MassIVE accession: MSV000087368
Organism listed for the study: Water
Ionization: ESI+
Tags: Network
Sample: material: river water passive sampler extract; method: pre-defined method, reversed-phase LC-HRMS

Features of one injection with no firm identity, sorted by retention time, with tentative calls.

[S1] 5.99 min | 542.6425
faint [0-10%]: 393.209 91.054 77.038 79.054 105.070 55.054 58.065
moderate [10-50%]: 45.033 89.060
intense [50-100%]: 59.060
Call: Fragments with one fitting formula: 91.054 C7H7+, 89.060 C4H9O2+, 77.038 C6H5+, 59.060 C2H7N2+, 45.033 C2H5O+. No formula scored well. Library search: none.

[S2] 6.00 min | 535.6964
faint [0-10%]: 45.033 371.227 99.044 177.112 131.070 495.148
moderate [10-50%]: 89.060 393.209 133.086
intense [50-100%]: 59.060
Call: Fragments with one fitting formula: 89.060 C4H9O2+, 59.060 C2H7N2+. Often a marker: 89.060 (polyethylene glycol unit); isomers are possible. No formula scored well. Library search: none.

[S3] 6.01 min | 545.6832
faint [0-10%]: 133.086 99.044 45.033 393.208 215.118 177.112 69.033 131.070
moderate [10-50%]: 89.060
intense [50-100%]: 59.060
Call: Fragments with one fitting formula: 99.044 C5H7O2+, 89.060 C4H9O2+, 59.060 C2H7N2+. No formula scored well. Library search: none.

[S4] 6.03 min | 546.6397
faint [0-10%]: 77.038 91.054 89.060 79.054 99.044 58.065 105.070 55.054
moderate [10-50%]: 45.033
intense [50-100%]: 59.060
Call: Fragments with one fitting formula: 91.054 C7H7+, 89.060 C4H9O2+, 77.038 C6H5+, 59.060 C2H7N2+. No formula scored well. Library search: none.

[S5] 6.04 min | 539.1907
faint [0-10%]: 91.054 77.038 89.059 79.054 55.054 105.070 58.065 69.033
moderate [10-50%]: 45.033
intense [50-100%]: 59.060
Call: Fragments with one fitting formula: 91.054 C7H7+, 89.059 C4H9O2+, 79.054 C6H7+, 77.038 C6H5+, 59.060 C2H7N2+. No formula scored well. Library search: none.

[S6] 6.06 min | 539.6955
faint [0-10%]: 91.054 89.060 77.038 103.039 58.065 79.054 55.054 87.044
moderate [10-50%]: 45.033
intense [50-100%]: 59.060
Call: Fragments with one fitting formula: 103.039 C4H7O3+, 91.054 C7H7+, 89.060 C4H9O2+, 77.038 C6H5+, 59.060 C2H7N2+. No formula scored well. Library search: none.

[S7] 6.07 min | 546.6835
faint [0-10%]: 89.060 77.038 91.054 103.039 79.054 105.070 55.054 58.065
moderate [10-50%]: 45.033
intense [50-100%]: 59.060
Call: Fragments with one fitting formula: 103.039 C4H7O3+, 91.054 C7H7+, 89.060 C4H9O2+, 77.038 C6H5+, 59.060 C2H7N2+. No formula scored well. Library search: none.

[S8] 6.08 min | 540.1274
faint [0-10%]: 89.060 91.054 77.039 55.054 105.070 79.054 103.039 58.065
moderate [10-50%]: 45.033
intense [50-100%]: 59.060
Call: Fragments with one fitting formula: 91.054 C7H7+, 89.060 C4H9O2+, 77.039 C6H5+, 59.060 C2H7N2+, 45.033 C2H5O+. No formula scored well. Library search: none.

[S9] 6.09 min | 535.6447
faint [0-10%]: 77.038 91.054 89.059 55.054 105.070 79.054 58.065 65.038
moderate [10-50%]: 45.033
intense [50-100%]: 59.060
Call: Fragments with one fitting formula: 91.054 C7H7+, 89.059 C4H9O2+, 77.038 C6H5+, 59.060 C2H7N2+. No formula scored well. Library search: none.

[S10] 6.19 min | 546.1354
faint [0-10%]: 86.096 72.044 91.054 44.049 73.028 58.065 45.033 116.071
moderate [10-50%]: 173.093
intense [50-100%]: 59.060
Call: Fragments with one fitting formula: 173.093 C7H13N2O3+, 86.096 C5H12N+, 72.044 C3H6NO+, 59.060 C2H7N2+. No formula scored well. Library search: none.

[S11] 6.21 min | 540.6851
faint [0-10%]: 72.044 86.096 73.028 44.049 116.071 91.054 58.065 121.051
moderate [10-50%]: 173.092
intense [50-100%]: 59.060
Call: Fragments with one fitting formula: 173.092 C7H13N2O3+, 72.044 C3H6NO+, 59.060 C2H7N2+. No formula scored well. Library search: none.

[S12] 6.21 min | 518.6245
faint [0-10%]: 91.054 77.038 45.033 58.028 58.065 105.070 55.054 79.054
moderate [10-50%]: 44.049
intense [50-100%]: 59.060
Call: Fragments with one fitting formula: 105.070 C8H9+, 91.054 C7H7+, 77.038 C6H5+, 59.060 C2H7N2+, 58.065 C3H8N+, 58.028 C2H4NO+, 55.054 C4H7+. No formula scored well. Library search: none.

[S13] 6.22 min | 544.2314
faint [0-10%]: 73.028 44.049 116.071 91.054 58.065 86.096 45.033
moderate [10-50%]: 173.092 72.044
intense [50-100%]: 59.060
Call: Fragments with one fitting formula: 173.092 C7H13N2O3+, 73.028 C3H5O2+, 72.044 C3H6NO+, 59.060 C2H7N2+. Formula candidates: C24H38N3O9S+ (82% of fragment height). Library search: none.

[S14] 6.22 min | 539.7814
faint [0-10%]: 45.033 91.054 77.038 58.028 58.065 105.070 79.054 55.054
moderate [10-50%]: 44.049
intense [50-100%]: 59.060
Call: Fragments with one fitting formula: 91.054 C7H7+, 77.038 C6H5+, 59.060 C2H7N2+, 58.065 C3H8N+, 58.028 C2H4NO+. No formula scored well. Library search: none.

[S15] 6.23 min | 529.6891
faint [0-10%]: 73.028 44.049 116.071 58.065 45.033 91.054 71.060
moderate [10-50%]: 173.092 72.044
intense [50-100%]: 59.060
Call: Fragments with one fitting formula: 173.092 C7H13N2O3+, 116.071 C5H10NO2+, 73.028 C3H5O2+, 72.044 C3H6NO+, 59.060 C2H7N2+. No formula scored well. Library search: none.

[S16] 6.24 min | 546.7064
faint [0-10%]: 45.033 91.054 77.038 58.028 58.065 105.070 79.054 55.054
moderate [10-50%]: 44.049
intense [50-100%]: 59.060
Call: Fragments with one fitting formula: 91.054 C7H7+, 77.038 C6H5+, 59.060 C2H7N2+, 58.028 C2H4NO+. No formula scored well. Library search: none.

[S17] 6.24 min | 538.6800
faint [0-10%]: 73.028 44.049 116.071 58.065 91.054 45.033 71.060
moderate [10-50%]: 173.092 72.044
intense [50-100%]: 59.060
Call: Fragments with one fitting formula: 173.092 C7H13N2O3+, 116.071 C5H10NO2+, 73.028 C3H5O2+, 72.044 C3H6NO+, 59.060 C2H7N2+. No formula scored well. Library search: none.

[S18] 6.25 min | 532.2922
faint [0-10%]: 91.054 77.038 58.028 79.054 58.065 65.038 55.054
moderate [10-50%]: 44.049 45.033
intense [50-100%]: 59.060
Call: Fragments with one fitting formula: 91.054 C7H7+, 79.054 C6H7+, 77.038 C6H5+, 65.038 C5H5+, 59.060 C2H7N2+, 58.065 C3H8N+, 58.028 C2H4NO+. No formula scored well. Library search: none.

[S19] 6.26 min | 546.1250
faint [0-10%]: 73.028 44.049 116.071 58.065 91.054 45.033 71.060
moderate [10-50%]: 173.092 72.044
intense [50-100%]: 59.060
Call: Fragments with one fitting formula: 173.092 C7H13N2O3+, 116.071 C5H10NO2+, 73.028 C3H5O2+, 72.044 C3H6NO+, 59.060 C2H7N2+. No formula scored well. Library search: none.

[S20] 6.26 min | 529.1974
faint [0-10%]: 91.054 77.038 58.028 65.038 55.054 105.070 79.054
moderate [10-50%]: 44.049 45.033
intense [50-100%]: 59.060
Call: Fragments with one fitting formula: 105.070 C8H9+, 91.054 C7H7+, 77.038 C6H5+, 65.038 C5H5+, 59.060 C2H7N2+, 58.028 C2H4NO+, 55.054 C4H7+. No formula scored well. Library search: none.

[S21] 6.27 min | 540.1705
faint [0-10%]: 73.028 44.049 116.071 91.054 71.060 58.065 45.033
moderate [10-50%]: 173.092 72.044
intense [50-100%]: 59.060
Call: Fragments with one fitting formula: 173.092 C7H13N2O3+, 116.071 C5H10NO2+, 73.028 C3H5O2+, 72.044 C3H6NO+, 59.060 C2H7N2+. No formula scored well. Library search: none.

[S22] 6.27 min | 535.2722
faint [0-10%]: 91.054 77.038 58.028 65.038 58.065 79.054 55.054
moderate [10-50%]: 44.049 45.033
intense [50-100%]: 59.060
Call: Fragments with one fitting formula: 91.054 C7H7+, 79.054 C6H7+, 77.038 C6H5+, 65.038 C5H5+, 59.060 C2H7N2+, 58.065 C3H8N+, 58.028 C2H4NO+. No formula scored well. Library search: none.

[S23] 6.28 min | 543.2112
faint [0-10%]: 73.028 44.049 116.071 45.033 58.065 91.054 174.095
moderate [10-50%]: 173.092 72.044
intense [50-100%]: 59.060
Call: Fragments with one fitting formula: 173.092 C7H13N2O3+, 116.071 C5H10NO2+, 73.028 C3H5O2+, 72.044 C3H6NO+, 59.060 C2H7N2+. Formula candidates: C23H35N4O9S+ (88% of fragment height). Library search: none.

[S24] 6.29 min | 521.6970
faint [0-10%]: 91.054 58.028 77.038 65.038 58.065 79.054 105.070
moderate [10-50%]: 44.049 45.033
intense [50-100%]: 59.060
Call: Fragments with one fitting formula: 105.070 C8H9+, 91.054 C7H7+, 79.054 C6H7+, 77.038 C6H5+, 65.038 C5H5+, 59.060 C2H7N2+, 58.065 C3H8N+, 58.028 C2H4NO+. No formula scored well. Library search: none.

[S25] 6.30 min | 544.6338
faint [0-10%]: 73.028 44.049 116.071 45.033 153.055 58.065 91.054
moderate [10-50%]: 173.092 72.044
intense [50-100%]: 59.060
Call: Fragments with one fitting formula: 173.092 C7H13N2O3+, 116.071 C5H10NO2+, 73.028 C3H5O2+, 72.044 C3H6NO+, 59.060 C2H7N2+. No formula scored well. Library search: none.

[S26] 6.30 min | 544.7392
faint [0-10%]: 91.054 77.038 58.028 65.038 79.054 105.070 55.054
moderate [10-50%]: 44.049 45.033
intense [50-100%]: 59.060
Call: Fragments with one fitting formula: 105.070 C8H9+, 91.054 C7H7+, 79.054 C6H7+, 77.038 C6H5+, 65.038 C5H5+, 59.060 C2H7N2+, 58.028 C2H4NO+, 55.054 C4H7+. No formula scored well. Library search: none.

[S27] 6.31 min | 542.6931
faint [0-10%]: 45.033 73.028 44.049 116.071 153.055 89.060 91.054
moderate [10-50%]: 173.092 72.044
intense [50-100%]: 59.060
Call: Fragments with one fitting formula: 173.092 C7H13N2O3+, 116.071 C5H10NO2+, 73.028 C3H5O2+, 72.044 C3H6NO+, 59.060 C2H7N2+. No formula scored well. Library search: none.

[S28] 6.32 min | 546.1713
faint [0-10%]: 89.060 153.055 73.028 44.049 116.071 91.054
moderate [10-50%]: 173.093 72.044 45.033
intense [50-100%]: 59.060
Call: Fragments with one fitting formula: 173.093 C7H13N2O3+, 153.055 C8H9O3+, 89.060 C4H9O2+, 73.028 C3H5O2+, 72.044 C3H6NO+, 59.060 C2H7N2+. Formula candidates: C25H28N3O11+ (80% of fragment height). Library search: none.

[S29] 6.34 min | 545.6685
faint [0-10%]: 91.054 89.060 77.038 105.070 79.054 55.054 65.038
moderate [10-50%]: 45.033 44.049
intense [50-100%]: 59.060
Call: Fragments with one fitting formula: 105.070 C8H9+, 91.054 C7H7+, 89.060 C4H9O2+, 79.054 C6H7+, 77.038 C6H5+, 59.060 C2H7N2+, 45.033 C2H5O+. No formula scored well. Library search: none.

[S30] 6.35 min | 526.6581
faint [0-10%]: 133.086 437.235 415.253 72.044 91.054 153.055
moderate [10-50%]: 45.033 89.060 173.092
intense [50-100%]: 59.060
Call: Fragments with one fitting formula: 173.092 C7H13N2O3+, 89.060 C4H9O2+, 72.044 C3H6NO+, 59.060 C2H7N2+. Often a marker: 89.060 (polyethylene glycol unit); isomers are possible. No formula scored well. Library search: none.

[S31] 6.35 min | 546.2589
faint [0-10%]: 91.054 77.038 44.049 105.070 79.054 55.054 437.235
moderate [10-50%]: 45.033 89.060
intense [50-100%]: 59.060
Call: Fragments with one fitting formula: 105.070 C8H9+, 91.054 C7H7+, 89.060 C4H9O2+, 79.054 C6H7+, 77.038 C6H5+, 59.060 C2H7N2+, 55.054 C4H7+. No formula scored well. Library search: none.

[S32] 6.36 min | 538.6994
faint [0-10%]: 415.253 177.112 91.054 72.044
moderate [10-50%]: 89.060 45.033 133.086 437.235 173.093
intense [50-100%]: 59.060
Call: Fragments with one fitting formula: 173.093 C7H13N2O3+, 89.060 C4H9O2+, 59.060 C2H7N2+. Often a marker: 89.060 (polyethylene glycol unit); isomers are possible. No formula scored well. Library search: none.

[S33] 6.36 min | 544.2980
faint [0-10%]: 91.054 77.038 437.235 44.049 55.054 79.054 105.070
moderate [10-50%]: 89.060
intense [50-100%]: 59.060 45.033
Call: Tentative composition C24H42N5O9+. This spectrum alone may not be enough to confirm it. Estimated probability 0.55.

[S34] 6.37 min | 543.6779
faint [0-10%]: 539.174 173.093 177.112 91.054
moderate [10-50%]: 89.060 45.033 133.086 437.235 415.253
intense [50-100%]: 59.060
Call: Fragments with one fitting formula: 89.060 C4H9O2+, 59.060 C2H7N2+. Often a marker: 89.060 (polyethylene glycol unit); isomers are possible. No formula scored well. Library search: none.
